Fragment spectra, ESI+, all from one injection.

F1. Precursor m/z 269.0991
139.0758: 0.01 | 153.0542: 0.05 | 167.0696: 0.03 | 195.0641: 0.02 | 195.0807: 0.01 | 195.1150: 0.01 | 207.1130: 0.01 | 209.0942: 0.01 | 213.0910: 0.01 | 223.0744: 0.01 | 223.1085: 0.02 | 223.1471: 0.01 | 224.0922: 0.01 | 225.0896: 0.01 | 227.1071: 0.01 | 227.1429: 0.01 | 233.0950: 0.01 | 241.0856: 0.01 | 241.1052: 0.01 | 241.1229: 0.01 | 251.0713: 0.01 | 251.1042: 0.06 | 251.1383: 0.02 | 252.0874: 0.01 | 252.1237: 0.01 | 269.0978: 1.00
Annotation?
Formula: undetermined. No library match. Eluted at 135 s.

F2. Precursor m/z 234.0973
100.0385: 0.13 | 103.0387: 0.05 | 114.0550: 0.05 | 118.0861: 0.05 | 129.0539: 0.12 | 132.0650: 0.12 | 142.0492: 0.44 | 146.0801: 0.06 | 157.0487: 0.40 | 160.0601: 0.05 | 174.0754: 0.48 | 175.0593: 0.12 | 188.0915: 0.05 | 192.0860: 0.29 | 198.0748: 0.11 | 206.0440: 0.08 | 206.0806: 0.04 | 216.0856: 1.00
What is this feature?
Likely formula C9H15NO6 ([M+H]+, ion C9H16NO6+). Eluted at 53 s.
Fragment ions: 100.0385 C4H6NO2+; 103.0387 C4H7O3+; 114.0550 C5H8NO2+; 118.0861 C5H12NO2+; 129.0539 C6H9O3+; 132.0650 C5H10NO3+; 142.0492 C6H8NO3+ (loss of C3H8O3); 146.0801 C6H12NO3+ (loss of C3H4O3); 157.0487 C7H9O4+ (loss of C2H7NO2); 160.0601 C6H10NO4+ (loss of C3H6O2); 174.0754 C7H12NO4+ (loss of C2H4O2); 175.0593 C7H11O5+ (loss of C2H5NO); 188.0915 C8H14NO4+ (loss of CH2O2); 192.0860 C7H14NO5+ (loss of C2H2O); 198.0748 C9H12NO4+ (loss of 2 H2O); 216.0856 C9H14NO5+ (loss of H2O)

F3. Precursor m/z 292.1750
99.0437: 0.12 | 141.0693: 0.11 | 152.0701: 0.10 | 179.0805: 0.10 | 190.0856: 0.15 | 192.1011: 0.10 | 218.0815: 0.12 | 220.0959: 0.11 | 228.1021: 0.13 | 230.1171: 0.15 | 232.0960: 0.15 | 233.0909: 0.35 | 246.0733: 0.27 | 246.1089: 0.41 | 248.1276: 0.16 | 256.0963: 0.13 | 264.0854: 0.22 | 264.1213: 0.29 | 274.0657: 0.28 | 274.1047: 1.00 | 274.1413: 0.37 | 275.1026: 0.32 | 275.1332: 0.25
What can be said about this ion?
Ion formula probably C13H26NO6+. This ion alone may not settle the call. Eluted at 136 s.

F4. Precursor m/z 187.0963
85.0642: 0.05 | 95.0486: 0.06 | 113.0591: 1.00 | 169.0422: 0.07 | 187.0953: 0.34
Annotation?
Ion formula probably C9H15O4+. Eluted at 145 s.
Fragment ions: 85.0642 C5H9O+; 95.0486 C6H7O+ (loss of C3H8O3); 113.0591 C6H9O2+ (loss of C3H6O2); 187.0953 precursor

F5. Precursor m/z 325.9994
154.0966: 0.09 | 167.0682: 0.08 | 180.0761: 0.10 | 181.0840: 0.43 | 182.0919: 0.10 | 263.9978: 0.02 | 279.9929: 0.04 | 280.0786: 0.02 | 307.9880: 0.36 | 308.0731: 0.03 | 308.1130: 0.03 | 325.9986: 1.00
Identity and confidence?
Mass differences fit H2O to 307.9880. Formula: undetermined. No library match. Eluted at 73 s.

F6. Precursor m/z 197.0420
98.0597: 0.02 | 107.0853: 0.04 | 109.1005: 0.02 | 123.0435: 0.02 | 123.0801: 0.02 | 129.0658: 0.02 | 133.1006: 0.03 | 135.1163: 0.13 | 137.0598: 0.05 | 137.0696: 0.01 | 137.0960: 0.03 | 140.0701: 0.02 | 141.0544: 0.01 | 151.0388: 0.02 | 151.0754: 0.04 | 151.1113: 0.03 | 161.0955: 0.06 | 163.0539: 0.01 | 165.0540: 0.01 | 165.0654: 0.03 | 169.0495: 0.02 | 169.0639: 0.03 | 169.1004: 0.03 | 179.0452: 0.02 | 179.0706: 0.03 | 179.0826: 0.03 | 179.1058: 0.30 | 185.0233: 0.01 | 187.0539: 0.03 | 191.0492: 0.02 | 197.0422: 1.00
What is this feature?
By mass alone: 123.0435 C7H7O2+. Formula: undetermined. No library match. Eluted at 80 s.

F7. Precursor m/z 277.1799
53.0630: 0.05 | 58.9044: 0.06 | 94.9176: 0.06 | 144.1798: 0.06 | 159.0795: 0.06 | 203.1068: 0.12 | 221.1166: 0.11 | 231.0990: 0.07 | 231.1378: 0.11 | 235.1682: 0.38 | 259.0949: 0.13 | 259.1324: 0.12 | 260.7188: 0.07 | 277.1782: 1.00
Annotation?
Ion formula probably C17H25O3+. Eluted at 31 s.

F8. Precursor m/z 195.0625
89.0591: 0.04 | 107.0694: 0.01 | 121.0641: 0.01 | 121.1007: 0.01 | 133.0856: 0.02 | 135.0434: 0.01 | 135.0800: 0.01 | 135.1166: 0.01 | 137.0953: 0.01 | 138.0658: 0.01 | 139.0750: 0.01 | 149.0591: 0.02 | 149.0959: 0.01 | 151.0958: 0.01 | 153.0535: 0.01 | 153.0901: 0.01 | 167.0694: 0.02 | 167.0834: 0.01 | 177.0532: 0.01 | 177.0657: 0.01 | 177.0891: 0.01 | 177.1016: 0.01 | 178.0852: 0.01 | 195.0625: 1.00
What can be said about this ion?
Ion formula probably C8H12NaO4+. This spectrum alone may not be enough to confirm it. Eluted at 119 s.

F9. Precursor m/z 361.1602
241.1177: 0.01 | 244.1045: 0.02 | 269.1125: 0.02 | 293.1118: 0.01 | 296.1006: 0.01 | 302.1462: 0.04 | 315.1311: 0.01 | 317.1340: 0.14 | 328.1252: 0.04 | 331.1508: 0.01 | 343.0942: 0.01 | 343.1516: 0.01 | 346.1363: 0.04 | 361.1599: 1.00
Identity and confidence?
Likely formula C15H24N2O8 ([M+H]+, ion C15H25N2O8+). Likely class: Carboxylic acids and derivatives. Eluted at 54 s.
Fragment ions: 241.1177 C11H17N2O4+; 244.1045 C10H16N2O5+•; 269.1125 C12H17N2O5+ (loss of C3H8O3); 293.1118 C14H17N2O5+ (loss of CH8O3); 302.1462 C13H22N2O6+•; 328.1252 C14H20N2O7+•; 346.1363 C14H22N2O8+•; 361.1599 precursor
Ranked candidates for C15H24N2O8 [M+H]+: COC1=C(NC(C(=O)O)C(C)O)CC(O)(CO)CC1=NC=C(O)CO (in silico) (0.14); COC1=C(NCC(C)=O)CC(O)(CO)C(O)C1=NC(C(=O)O)C(C)O (0.12); not listed (0.74)

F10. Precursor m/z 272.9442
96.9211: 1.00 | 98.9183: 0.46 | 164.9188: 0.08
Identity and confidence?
Likely inorganic or metal-containing ion. Eluted at 35 s.

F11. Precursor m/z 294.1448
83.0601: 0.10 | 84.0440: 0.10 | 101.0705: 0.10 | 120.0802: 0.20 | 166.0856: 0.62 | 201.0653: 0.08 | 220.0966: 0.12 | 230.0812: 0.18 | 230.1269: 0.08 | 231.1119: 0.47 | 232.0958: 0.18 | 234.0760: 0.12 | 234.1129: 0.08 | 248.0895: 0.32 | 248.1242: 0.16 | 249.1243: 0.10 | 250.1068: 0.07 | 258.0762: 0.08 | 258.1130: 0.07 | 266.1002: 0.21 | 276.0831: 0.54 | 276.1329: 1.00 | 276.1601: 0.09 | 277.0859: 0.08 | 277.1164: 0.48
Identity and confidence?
Ion formula probably C14H20N3O4+. This spectrum alone may not be enough to confirm it. Eluted at 125 s.
Fragment ions: 83.0601 C4H7N2+; 84.0440 C4H6NO+; 101.0705 C4H9N2O+; 120.0802 C8H10N+; 166.0856 C9H12NO2+; 201.0653 C11H9N2O2+ (loss of C3H11NO2); 220.0966 C12H14NO3+ (loss of C2H6N2O); 230.1269 C13H16N3O+ (loss of CH2O2 + H2O); 231.1119 C13H15N2O2+ (loss of CH5NO2); 232.0958 C13H14NO3+ (loss of CH6N2O); 250.1068 C13H16NO4+ (loss of CH4N2); 276.1329 C14H18N3O3+ (loss of H2O); 277.1164 C14H17N2O4+ (loss of NH3)
Ranked candidates for C14H19N3O4 [M+H]+: Phe-Gln, NC(=O)CCC(NC(=O)C(N)Cc1ccccc1)C(=O)O (0.48); not listed (0.52)

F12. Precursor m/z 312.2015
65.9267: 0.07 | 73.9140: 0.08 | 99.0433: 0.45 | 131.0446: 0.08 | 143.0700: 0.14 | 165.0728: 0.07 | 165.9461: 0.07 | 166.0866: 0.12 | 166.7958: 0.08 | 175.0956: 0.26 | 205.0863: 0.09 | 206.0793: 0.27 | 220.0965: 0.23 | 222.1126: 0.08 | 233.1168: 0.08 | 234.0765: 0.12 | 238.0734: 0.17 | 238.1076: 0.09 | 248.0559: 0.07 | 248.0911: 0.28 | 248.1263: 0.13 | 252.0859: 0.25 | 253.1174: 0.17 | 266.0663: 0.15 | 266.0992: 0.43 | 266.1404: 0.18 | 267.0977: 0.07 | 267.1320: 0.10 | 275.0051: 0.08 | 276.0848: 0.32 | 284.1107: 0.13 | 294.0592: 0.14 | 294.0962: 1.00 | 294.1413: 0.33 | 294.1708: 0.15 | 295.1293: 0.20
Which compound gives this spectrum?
Ion formula probably C13H30NO7+. This spectrum alone may not be enough to confirm it. Eluted at 80 s.

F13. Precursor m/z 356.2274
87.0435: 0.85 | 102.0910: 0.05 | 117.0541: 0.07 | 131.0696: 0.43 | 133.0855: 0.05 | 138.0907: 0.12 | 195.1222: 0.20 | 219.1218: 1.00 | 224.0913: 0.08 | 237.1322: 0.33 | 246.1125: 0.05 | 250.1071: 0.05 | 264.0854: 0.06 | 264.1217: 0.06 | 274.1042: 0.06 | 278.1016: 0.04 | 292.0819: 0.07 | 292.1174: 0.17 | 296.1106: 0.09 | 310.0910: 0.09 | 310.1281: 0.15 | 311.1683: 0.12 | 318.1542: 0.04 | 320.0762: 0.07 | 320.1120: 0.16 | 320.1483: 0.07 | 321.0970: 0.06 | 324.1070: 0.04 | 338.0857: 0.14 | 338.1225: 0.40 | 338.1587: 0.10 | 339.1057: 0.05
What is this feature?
Likely formula C15H30O8 ([M+NH4]+, ion C15H34NO8+). Eluted at 151 s.

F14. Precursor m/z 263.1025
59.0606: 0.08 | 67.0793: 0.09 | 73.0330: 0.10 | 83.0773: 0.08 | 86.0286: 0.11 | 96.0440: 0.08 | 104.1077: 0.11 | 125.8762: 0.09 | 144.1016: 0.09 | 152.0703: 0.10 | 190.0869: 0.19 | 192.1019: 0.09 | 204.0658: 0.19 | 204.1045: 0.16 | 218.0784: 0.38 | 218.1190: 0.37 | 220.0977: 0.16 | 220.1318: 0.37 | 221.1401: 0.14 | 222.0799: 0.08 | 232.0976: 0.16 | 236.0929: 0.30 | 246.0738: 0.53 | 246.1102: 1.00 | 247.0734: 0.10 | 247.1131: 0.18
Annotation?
Ion formula probably C13H15N2O4+. This spectrum alone may not be enough to confirm it. Much of the strong signal is not assigned to this ion. Eluted at 78 s.

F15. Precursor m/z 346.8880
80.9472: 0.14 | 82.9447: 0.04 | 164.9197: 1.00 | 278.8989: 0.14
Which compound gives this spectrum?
Likely inorganic or metal-containing ion. Eluted at 35 s.

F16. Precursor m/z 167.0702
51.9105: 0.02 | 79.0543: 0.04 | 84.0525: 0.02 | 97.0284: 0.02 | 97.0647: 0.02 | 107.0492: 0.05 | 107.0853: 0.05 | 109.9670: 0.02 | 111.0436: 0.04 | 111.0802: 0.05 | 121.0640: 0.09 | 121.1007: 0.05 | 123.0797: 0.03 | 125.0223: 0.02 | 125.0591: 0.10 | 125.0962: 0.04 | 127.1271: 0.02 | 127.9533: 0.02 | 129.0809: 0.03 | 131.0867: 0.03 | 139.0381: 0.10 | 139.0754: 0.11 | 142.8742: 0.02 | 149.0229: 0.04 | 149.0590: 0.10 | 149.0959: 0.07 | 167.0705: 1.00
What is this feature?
Likely formula C9H10O3 ([M+H]+, ion C9H11O3+). Eluted at 22 s.
Fragment ions: 79.0543 C6H7+ (loss of C3H4O3); 97.0284 C5H5O2+ (loss of C4H6O); 97.0647 C6H9O+ (loss of C3H2O2); 107.0492 C7H7O+ (loss of C2H4O2); 111.0436 C6H7O2+ (loss of C3H4O); 111.0802 C7H11O+ (loss of C2O2); 121.0640 C8H9O+ (loss of CH2O2); 123.0797 C8H11O+ (loss of CO2); 125.0223 C6H5O3+ (loss of C3H6); 125.0591 C7H9O2+ (loss of C2H2O); 139.0381 C7H7O3+ (loss of C2H4); 139.0754 C8H11O2+ (loss of CO); 149.0590 C9H9O2+ (loss of H2O); 167.0705 precursor

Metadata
Source given for the study: environmental samples
Mass spectrometer: LTQ Orbitrap Elite
Material: seawater or river water
Extract: PPL solid-phase extraction
Setting: surf zone
Latitude and longitude as deposited: 32.58 N, 117.13 W
Site: Imperial Beach
Method: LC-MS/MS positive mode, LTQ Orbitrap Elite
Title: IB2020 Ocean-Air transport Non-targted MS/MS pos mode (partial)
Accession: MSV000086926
